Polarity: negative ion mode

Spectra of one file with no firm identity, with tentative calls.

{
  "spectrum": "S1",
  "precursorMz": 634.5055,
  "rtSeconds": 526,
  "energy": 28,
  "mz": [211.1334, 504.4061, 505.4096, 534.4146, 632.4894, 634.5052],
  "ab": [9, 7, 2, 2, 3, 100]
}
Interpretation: Formula candidates: C38H68NO6-, score 0.18. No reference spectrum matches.

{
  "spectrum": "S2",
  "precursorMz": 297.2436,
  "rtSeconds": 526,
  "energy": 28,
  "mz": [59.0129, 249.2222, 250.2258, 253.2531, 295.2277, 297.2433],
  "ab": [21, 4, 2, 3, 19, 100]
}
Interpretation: Tentative composition C18H33O3-.
Peak assignments: m/z 297.2433 precursor; m/z 253.2531 C17H33O- (loss of CO2); m/z 249.2222 C17H29O- (loss of CH4O2); m/z 59.0129 C2H3O2-

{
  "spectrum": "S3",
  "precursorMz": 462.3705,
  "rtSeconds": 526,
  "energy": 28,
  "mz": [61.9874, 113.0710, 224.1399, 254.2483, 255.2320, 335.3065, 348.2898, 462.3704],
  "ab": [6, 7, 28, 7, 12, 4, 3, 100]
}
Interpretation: Formula candidates: C27H48N3O3-, score 0.10. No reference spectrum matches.

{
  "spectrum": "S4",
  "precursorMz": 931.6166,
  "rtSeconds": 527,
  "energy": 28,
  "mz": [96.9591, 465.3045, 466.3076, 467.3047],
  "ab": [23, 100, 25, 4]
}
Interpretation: Tentative composition C54H91O8S2-.
Peak assignments: m/z 467.3047 C23H47O7S-; m/z 465.3045 C27H45O4S-; m/z 96.9591 HO4S-

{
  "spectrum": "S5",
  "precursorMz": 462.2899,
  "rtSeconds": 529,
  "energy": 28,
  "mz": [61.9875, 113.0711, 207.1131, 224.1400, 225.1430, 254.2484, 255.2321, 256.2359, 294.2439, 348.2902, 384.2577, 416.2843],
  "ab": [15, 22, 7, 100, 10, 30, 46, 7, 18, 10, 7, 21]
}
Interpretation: Losses from the precursor: CH2O2 to 416.2843. No formula scored well. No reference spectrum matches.

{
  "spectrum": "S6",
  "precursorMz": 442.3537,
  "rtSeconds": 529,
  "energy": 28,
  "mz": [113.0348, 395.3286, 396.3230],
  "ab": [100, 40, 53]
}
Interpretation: Tentative composition C25H48NO5-. Another ion of the same compound would help confirm this. Much of the strong signal is not assigned to this ion.

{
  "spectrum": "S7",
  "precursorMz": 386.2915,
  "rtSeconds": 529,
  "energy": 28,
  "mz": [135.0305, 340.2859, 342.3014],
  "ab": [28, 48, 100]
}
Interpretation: Tentative composition C21H40NO5-.
Peak assignments: m/z 342.3014 C20H40NO3- (loss of CO2); m/z 340.2859 C20H38NO3- (loss of CH2O2); m/z 135.0305 C4H7O5-

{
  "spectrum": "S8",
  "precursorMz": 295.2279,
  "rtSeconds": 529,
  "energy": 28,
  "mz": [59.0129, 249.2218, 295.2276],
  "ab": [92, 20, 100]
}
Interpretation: Ion formula C18H31O3-; adduct and structure open. This scan alone may not settle the call.
Peak assignments: m/z 295.2276 precursor; m/z 249.2218 C17H29O- (loss of CH2O2); m/z 59.0129 C2H3O2-

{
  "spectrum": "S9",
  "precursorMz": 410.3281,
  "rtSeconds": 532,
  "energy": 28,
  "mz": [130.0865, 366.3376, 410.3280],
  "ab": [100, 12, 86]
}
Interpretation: C24H44NO4-; most likely C24H45NO4 as [M-H]-. No structure assigned. Class: Carboxylic acids and derivatives.
Peak assignments: m/z 410.3280 precursor; m/z 366.3376 C23H44NO2- (loss of CO2); m/z 130.0865 C6H12NO2-

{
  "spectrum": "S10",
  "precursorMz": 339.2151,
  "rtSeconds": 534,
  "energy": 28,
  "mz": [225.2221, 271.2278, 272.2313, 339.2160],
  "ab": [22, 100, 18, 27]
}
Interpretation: Tentative composition C17H32NaO5-. Another ion of the same compound would help confirm this.
Peak assignments: m/z 339.2160 precursor; m/z 271.2278 C16H31O3- (loss of CHNaO2); m/z 225.2221 C15H29O- (loss of C2H3NaO4)

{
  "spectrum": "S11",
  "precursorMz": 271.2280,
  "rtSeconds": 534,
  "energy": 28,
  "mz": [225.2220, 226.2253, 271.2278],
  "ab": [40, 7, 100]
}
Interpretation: Ion formula C16H31O3-; adduct and structure open. Class: Fatty Acyls.
Peak assignments: m/z 271.2278 precursor; m/z 225.2220 C15H29O- (loss of CH2O2)

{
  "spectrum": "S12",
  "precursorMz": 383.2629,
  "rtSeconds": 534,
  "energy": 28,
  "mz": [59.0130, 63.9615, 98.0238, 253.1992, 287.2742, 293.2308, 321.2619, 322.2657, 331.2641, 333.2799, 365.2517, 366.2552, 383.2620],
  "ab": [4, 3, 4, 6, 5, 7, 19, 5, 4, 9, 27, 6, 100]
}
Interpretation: Losses from the precursor: H2O to 365.2517. Formula candidates: C22H39O3S-, score 0.50. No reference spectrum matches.

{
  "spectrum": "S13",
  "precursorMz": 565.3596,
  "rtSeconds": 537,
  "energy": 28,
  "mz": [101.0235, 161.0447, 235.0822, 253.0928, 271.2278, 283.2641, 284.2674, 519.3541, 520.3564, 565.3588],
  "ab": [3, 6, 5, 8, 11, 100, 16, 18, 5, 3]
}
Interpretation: Tentative composition C28H53O11-.
Peak assignments: m/z 565.3588 precursor; m/z 519.3541 C27H51O9- (loss of CH2O2); m/z 283.2641 C18H35O2-; m/z 271.2278 C16H31O3-; m/z 253.0928 C9H17O8-; m/z 235.0822 C9H15O7-; m/z 161.0447 C6H9O5-

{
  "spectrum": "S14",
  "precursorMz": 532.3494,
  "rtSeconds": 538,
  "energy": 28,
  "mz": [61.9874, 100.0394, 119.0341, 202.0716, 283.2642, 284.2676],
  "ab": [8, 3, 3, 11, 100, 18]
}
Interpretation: No formula scored well. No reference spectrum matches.

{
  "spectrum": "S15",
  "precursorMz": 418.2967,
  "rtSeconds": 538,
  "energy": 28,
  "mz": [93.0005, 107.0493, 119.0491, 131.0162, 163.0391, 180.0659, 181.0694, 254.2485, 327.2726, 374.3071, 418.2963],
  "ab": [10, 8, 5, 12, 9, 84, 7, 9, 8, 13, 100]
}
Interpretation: [M-H]- of C25H41NO4; probably Tyr-C16:0, CCCCCCCCCCCCCCCC(=O)NC(Cc1ccc(O)cc1)C(=O)O or a near isomer. Class: Carboxylic acids and derivatives.
Peak assignments: m/z 418.2963 precursor; m/z 374.3071 C24H40NO2- (loss of CO2); m/z 254.2485 C16H32NO- (loss of C9H8O3); m/z 180.0659 C9H10NO3-; m/z 163.0391 C9H7O3-; m/z 107.0493 C7H7O-
Candidates for C25H41NO4 [M-H]-, with the chance of each: 0.80 Tyr-C16:0, CCCCCCCCCCCCCCCC(=O)NC(Cc1ccc(O)cc1)C(=O)O; 0.20 something else

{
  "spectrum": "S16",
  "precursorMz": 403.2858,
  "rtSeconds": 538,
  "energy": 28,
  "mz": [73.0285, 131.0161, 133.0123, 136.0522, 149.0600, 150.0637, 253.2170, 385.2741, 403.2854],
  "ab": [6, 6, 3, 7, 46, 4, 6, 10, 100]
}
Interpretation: Tentatively 11'-Carboxy-gamma-chromanol, Cc1c(O)cc2c(c1C)OC(C)(CCCC(C)CCCC(C)CCC(=O)O)CC2 or a related isomer (C25H40O4, [M-H]-).
Peak assignments: m/z 403.2854 precursor; m/z 385.2741 C25H37O3- (loss of H2O); m/z 253.2170 C16H29O2- (loss of C9H10O2); m/z 149.0600 C9H9O2-; m/z 136.0522 C8H8O2-•; m/z 73.0285 C3H5O2-
Candidates for C25H40O4 [M-H]-, with the chance of each: 0.66 11'-Carboxy-gamma-chromanol, Cc1c(O)cc2c(c1C)OC(C)(CCCC(C)CCCC(C)CCC(=O)O)CC2; 0.03 Cc1cc(O)c(C)c2c1OC(C)(CCCC(C)CCCC(C)CCC(=O)O)CC2 (in silico); 0.31 something else

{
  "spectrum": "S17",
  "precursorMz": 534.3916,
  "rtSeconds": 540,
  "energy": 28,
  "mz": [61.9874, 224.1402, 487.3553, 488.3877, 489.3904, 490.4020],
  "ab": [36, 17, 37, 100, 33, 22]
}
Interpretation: Losses from the precursor: CO2 to 490.4020, CH2O2 to 488.3877. No formula scored well. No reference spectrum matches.

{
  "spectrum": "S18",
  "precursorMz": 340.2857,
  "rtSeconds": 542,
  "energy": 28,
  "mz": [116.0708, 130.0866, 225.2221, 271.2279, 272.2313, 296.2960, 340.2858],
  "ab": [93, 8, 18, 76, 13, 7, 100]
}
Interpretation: Tentative composition C20H38NO3-.
Peak assignments: m/z 340.2858 precursor; m/z 296.2960 C19H38NO- (loss of CO2); m/z 271.2279 C16H31O3- (loss of C4H7N); m/z 225.2221 C15H29O- (loss of C5H9NO2); m/z 130.0866 C6H12NO2-; m/z 116.0708 C5H10NO2-
Candidates for C20H39NO3 [M-H]-, with the chance of each: 0.07 Val-C15:0, CCCCCCCCCCCCCCC(=O)NC(C(=O)O)C(C)C (in silico); 0.93 something else

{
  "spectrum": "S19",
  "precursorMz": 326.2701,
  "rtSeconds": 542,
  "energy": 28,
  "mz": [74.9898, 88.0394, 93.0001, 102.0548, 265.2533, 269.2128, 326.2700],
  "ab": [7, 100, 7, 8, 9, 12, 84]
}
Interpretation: [M-H]- of C19H37NO3; probably Ala-C16:0, CCCCCCCCCCCCCCCC(=O)NC(C)C(=O)O or a near isomer.
Peak assignments: m/z 326.2700 precursor; m/z 269.2128 C16H29O3- (loss of C3H7N); m/z 265.2533 C18H33O- (loss of CH3NO2); m/z 88.0394 C3H6NO2-
Candidates for C19H37NO3 [M-H]-, with the chance of each: 0.76 Ala-C16:0, CCCCCCCCCCCCCCCC(=O)NC(C)C(=O)O; 0.24 something else

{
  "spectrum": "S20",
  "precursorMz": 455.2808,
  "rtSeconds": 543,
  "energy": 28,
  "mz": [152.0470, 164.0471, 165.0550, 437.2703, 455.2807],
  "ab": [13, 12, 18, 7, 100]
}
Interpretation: Tentative composition C28H39O5-.
Peak assignments: m/z 455.2807 precursor; m/z 437.2703 C28H37O4- (loss of H2O); m/z 165.0550 C9H9O3-; m/z 164.0471 C9H8O3-•; m/z 152.0470 C8H8O3-•
Candidates for C28H40O5 [M-H]-, with the chance of each: 0.15 Tolypodiol, COC(=O)c1ccc2c(c1)CC1C(C)(CCC3C1(C)CC(O)C1C(C)(C)CCC(O)C13C)O2; 0.85 something else

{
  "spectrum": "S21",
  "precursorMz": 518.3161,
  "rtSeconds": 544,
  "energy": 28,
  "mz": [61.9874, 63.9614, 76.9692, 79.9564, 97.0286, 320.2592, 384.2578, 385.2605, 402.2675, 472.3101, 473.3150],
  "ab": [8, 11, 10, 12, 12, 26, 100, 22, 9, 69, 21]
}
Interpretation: Tentative composition C26H50NO5P2-.
Peak assignments: m/z 472.3101 C25H48NO3P2- (loss of CH2O2); m/z 320.2592 C20H34NO2- (loss of C6H16O3P2); m/z 97.0286 C5H5O2-

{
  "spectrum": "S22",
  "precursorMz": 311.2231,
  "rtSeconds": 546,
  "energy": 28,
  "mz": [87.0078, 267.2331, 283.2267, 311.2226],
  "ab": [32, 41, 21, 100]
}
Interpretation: Tentative composition C18H31O4-.
Peak assignments: m/z 311.2226 precursor; m/z 283.2267 C17H31O3- (loss of CO); m/z 267.2331 C17H31O2- (loss of CO2); m/z 87.0078 C3H3O3-

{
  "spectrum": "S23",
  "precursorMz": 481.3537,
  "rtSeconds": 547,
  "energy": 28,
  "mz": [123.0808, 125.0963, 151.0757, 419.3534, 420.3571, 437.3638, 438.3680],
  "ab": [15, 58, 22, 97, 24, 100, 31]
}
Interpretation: Tentative composition C28H49O6-. This scan alone may not settle the call.
Peak assignments: m/z 437.3638 C27H49O4- (loss of CO2); m/z 419.3534 C27H47O3- (loss of CH2O3); m/z 151.0757 C9H11O2-; m/z 125.0963 C8H13O-; m/z 123.0808 C8H11O-

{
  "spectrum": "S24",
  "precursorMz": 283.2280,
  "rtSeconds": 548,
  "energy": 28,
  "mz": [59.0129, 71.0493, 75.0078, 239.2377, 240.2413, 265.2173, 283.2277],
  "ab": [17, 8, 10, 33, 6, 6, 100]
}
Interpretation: Losses from the precursor: H2O to 265.2173, CO2 to 239.2377. No formula scored well. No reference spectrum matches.

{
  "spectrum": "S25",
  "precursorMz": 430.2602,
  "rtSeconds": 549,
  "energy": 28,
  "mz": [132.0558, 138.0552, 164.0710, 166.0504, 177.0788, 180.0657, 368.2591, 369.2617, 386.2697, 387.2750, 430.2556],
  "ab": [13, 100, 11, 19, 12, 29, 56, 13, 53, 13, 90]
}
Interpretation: Losses from the precursor: CO2 to 386.2697. By mass alone: 166.0504 C8H8NO3-. No formula scored well. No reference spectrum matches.
